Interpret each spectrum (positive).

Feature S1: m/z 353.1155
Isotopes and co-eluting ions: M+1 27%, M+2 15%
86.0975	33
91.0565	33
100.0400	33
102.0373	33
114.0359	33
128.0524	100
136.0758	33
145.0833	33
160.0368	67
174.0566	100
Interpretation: [M+H]+ of C16H20N2O5S; best candidate, uncertain: Benzylpenicilloic acid, CC1(C)SC(C(NC(=O)Cc2ccccc2)C(=O)O)NC1C(=O)O. Class: Carboxylic acids and derivatives. This scan alone may not settle the call. Eluted at 4.0 min.
Fragment ions: 174.0566: C7H12NO2S+ (loss of C9H9NO3); 136.0758: C8H10NO+; 128.0524: C6H10NS+; 114.0359: C5H8NS+; 102.0373: C4H8NS+; 100.0400: C4H6NO2+; 91.0565: C4H11S+; 86.0975: C5H12N+
Candidates for C16H20N2O5S [M+H]+, with the chance of each: Benzylpenicilloic acid, CC1(C)SC(C(NC(=O)Cc2ccccc2)C(=O)O)NC1C(=O)O (65%); CC1(C)C(C(=O)O)N2C(=O)C(NC(=O)Cc3ccccc3)C2[SH]1O (6%); not listed (29%)

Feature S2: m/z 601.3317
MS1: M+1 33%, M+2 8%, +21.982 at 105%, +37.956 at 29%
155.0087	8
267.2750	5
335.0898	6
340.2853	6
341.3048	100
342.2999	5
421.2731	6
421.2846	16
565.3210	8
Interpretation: Tentatively the lipid LPI 18:0 (C27H53O12P, [M+H]+). Eluted at 4.0 min.
Fragment ions: 421.2846: C25H42O3P+ (loss of C2H12O9); 421.2731: C21H42O6P+ (loss of C6H12O6); 341.3048: C21H41O3+; 155.0087: C3H8O5P+

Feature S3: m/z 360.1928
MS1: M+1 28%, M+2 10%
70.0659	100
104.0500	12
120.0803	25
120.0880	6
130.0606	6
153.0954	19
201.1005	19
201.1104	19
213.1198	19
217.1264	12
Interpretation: [M+H]+ of C19H25N3O4; a weak lead is Phe-Pro-Pro, NC(Cc1ccccc1)C(=O)N1CCCC1C(=O)N1CCCC1C(=O)O or something close to it. This scan alone may not settle the call. Eluted at 4.1 min.
Fragment ions: 201.1005: C12H13N2O+ (loss of C7H13NO3); 130.0606: C4H8N3O2+; 120.0803: C8H10N+; 104.0500: C7H6N+; 70.0659: C4H8N+
Candidates for C19H25N3O4 [M+H]+, with the chance of each: Phe-Pro-Pro, NC(Cc1ccccc1)C(=O)N1CCCC1C(=O)N1CCCC1C(=O)O (54%); Pro-Phe-Pro, O=C(NC(Cc1ccccc1)C(=O)N1CCCC1C(=O)O)C1CCCN1 (4%); not listed (42%)

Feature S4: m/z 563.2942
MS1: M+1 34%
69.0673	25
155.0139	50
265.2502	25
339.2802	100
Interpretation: Tentative composition C27H48O10P+. This ion alone may not settle the call. Eluted at 4.1 min.
Fragment ions: 265.2502: C18H33O+

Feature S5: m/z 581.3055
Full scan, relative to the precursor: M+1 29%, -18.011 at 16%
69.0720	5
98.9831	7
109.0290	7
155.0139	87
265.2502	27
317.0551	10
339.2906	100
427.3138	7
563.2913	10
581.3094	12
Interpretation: Tentatively the lipid LPI 18:1 (C27H51O12P, [M+H-H2O]+). Eluted at 4.1 min.
Fragment ions: 581.3094: C27H50O11P+ (precursor); 339.2906: C21H39O3+; 317.0551: C16H14O5P+; 265.2502: C18H33O+; 109.0290: C6H5O2+; 98.9831: H4O4P+

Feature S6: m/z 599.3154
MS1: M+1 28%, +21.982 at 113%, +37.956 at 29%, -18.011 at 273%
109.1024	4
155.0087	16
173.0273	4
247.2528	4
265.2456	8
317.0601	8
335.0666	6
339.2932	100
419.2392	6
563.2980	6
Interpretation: Tentative composition C27H52O12P+. This scan alone may not settle the call. Eluted at 4.1 min.

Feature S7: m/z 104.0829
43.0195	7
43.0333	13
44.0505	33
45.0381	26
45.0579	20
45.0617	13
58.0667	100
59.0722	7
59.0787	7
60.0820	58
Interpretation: Small ions: 60.0820 C3H10N+, 44.0505 C2H6N+. The spectrum may be mixed. Eluted at 4.1 min.

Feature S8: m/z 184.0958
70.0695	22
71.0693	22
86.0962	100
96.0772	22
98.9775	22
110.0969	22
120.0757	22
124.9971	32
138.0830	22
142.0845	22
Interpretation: Tentative composition C9H14NO3+. This ion alone may not settle the call. The spectrum may be mixed. Eluted at 4.1 min.

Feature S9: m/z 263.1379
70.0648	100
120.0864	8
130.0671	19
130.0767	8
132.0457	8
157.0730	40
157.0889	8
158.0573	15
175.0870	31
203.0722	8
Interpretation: Small ions: 70.0648 C4H8N+. Ranked ion formulas (unconfirmed): C14H19N2O3+ (50% of fragment height). The spectrum may be mixed. Eluted at 4.1 min.

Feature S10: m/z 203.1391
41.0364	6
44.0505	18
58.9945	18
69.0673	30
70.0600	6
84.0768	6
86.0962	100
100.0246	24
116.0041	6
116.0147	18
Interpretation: Tentative composition C9H19N2O3+. This scan alone may not settle the call. The spectrum may be mixed. Eluted at 4.1 min.
Fragment ions: 86.0962: C5H12N+ (loss of C4H7NO3); 44.0505: C2H6N+ (loss of C7H13NO3)

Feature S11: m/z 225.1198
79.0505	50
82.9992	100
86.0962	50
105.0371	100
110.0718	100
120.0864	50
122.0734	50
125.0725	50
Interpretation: Tentative composition C9H18N2NaO3+. This ion alone may not settle the call. The spectrum may be mixed. Eluted at 4.1 min.
Fragment ions: 86.0962: C5H12N+ (loss of C4H6NNaO3)

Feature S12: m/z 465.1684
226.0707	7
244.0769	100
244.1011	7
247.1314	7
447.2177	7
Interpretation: [2M+Na]+ of C8H15NO6; a weak lead is N-acetylglucosamine, CC(=O)NC1C(O)OC(CO)C(O)C1O or something close to it. Class: Organooxygen compounds. This ion alone may not settle the call. The spectrum may be mixed. Eluted at 4.1 min.
Fragment ions: 244.1011: C7H18NO8+; 244.0769: C8H15NNaO6+; 226.0707: C10H12NO5+

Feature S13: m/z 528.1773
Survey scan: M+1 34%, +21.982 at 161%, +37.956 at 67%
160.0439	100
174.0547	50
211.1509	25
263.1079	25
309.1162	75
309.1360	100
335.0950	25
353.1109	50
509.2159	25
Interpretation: Tentative composition C26H30N3O7S+. This scan alone may not settle the call. Eluted at 4.1 min.
Fragment ions: 335.0950: C17H19O5S+ (loss of C9H11N3O2); 309.1162: C16H21O4S+; 211.1509: C13H23S+; 174.0547: C10H8NO2+
Candidates for C26H29N3O7S [M+H]+, with the chance of each: CC1(C)SC(C(NC(=O)Cc2ccccc2)C(=O)O)N(C(=O)CNC(=O)Cc2ccccc2)C1C(=O)O (31%); not listed (69%)

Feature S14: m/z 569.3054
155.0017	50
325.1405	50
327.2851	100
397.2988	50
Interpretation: Tentative composition C26H50O11P+. This ion alone may not settle the call. The spectrum may be mixed. Eluted at 4.1 min.

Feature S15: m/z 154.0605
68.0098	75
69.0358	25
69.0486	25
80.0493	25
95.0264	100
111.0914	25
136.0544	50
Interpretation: Tentative composition C6H8N3O2+. This scan alone may not settle the call. Some main peaks are unassigned, so the spectrum may be mixed. Eluted at 4.1 min.

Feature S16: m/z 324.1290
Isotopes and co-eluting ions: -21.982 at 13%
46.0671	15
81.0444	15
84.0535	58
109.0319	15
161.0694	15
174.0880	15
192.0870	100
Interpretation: Precursor loses C5H8O4 to 192.0870. Small ions: 81.0444 C4H5N2+. Eluted at 4.1 min.

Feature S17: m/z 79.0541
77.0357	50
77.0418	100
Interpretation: Ion formula C6H7+; adduct and structure open. This scan alone may not settle the call. Some main peaks are unassigned, so the spectrum may be mixed. Eluted at 4.1 min.

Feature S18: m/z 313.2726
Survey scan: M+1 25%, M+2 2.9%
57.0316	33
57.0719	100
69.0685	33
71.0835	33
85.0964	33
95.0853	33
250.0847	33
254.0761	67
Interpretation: Tentative composition C19H37O3+. This scan alone may not settle the call. Some main peaks are unassigned, so the spectrum may be mixed. Eluted at 4.1 min.

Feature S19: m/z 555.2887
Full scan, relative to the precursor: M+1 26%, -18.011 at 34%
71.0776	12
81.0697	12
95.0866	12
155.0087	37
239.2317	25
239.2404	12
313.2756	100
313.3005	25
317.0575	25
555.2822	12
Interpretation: Small ions: 95.0866 C7H11+, 81.0697 C6H9+. Ranked ion formulas (unconfirmed): C23H49NaO11P+ (73% of fragment height). Eluted at 4.1 min.

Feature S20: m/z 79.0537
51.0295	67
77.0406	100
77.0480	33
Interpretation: Ion formula C6H7+; adduct and structure open. This scan alone may not settle the call. Some main peaks are unassigned, so the spectrum may be mixed. Eluted at 4.1 min.

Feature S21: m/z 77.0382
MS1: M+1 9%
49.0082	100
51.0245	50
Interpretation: Ion formula C6H5+; adduct and structure open. May be an in-source fragment. Eluted at 4.1 min.
Fragment ions: 49.0082: C4H+ (loss of C2H4)

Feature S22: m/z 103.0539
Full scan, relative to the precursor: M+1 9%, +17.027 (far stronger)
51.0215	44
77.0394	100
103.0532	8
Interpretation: Ion formula C8H7+; adduct and structure open. This scan alone may not settle the call. Eluted at 4.1 min.
Fragment ions: 103.0532: C8H7+ (precursor); 77.0394: C6H5+ (loss of C2H2); 51.0215: C4H3+ (loss of C4H4)

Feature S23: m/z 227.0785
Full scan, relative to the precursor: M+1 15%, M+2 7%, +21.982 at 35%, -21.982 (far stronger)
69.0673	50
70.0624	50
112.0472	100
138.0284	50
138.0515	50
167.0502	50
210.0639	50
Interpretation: Ion formula C11H12N2NaO2+; adduct and structure open. This ion alone may not settle the call. Some main peaks are unassigned, so the spectrum may be mixed. Eluted at 4.1 min.

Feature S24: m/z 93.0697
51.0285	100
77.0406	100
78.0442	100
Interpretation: Ion formula C7H9+; adduct and structure open. This scan alone may not settle the call. Some main peaks are unassigned, so the spectrum may be mixed. Eluted at 4.1 min.

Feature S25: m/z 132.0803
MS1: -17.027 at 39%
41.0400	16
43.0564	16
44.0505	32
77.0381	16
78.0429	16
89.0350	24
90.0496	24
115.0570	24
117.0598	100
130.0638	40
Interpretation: Tentative composition C9H10N+. May be an in-source fragment. Some main peaks are unassigned, so the spectrum may be mixed. Eluted at 4.2 min.

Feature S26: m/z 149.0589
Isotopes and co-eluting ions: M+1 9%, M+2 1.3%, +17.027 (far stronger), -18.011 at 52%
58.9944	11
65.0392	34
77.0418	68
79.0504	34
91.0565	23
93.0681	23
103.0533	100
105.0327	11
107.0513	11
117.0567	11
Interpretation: Ion formula C9H9O2+; adduct and structure open. This scan alone may not settle the call. Some main peaks are unassigned, so the spectrum may be mixed. Eluted at 4.2 min.

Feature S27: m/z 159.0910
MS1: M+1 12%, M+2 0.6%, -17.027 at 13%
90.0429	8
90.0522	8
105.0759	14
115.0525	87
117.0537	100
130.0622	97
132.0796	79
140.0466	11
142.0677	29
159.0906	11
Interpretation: Ion formula C10H11N2+; adduct and structure open. This ion alone may not settle the call. Some main peaks are unassigned, so the spectrum may be mixed. Eluted at 4.2 min.

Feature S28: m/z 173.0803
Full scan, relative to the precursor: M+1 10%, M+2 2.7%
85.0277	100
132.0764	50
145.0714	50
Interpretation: Tentative composition C8H13O4+. Eluted at 4.2 min.
Fragment ions: 85.0277: C4H5O2+ (loss of C4H8O2)

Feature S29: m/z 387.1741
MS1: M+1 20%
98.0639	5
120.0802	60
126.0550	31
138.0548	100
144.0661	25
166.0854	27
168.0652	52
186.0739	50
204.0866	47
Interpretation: Tentative composition C17H27N2O8+. Eluted at 4.2 min.
Fragment ions: 204.0866: C8H14NO5+ (loss of C9H13NO3); 168.0652: C8H10NO3+; 166.0854: C9H12NO2+; 144.0661: C6H10NO3+; 138.0548: C7H8NO2+; 126.0550: C6H8NO2+; 120.0802: C8H10N+
Candidates for C17H23NO8 [M+NH4]+, with the chance of each: CC(=O)NC1C(OC(Cc2ccccc2)C(=O)O)OC(CO)C(O)C1O (in silico) (11%); COc1cc(C(C)=O)ccc1OC1OC(CO)C(O)C(O)C1NC(C)=O (8%); not listed (81%)

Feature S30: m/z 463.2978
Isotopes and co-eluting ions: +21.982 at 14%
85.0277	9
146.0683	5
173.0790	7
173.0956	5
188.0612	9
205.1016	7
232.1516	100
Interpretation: Ion formula C22H43N2O8+; adduct and structure open. Some main peaks are unassigned, so the spectrum may be mixed. Eluted at 4.2 min.

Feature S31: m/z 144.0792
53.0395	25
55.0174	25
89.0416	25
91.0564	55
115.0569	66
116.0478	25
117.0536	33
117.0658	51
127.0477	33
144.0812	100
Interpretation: Ion formula C10H10N+; adduct and structure open. May be an in-source fragment. Some main peaks are unassigned, so the spectrum may be mixed. Eluted at 4.2 min.

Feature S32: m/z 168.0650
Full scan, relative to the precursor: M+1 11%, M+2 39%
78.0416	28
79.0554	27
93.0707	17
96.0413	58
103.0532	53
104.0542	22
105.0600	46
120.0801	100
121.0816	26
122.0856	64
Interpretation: Ion formula C8H10NO3+; adduct and structure open. Some main peaks are unassigned, so the spectrum may be mixed. Eluted at 4.2 min.

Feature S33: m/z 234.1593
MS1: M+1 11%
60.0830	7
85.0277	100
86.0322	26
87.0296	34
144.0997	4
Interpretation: Tentative composition C11H22NO4+. What was isolated is the M+2 isotope of that ion. Eluted at 4.2 min.

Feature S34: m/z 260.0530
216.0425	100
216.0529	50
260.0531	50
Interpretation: Ion formula C8H15KNO6+; adduct and structure open. This ion alone may not settle the call. Eluted at 4.2 min.

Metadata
Species: Homo sapiens
Instrument: ABI Sciex 6600 TripleTOF
Study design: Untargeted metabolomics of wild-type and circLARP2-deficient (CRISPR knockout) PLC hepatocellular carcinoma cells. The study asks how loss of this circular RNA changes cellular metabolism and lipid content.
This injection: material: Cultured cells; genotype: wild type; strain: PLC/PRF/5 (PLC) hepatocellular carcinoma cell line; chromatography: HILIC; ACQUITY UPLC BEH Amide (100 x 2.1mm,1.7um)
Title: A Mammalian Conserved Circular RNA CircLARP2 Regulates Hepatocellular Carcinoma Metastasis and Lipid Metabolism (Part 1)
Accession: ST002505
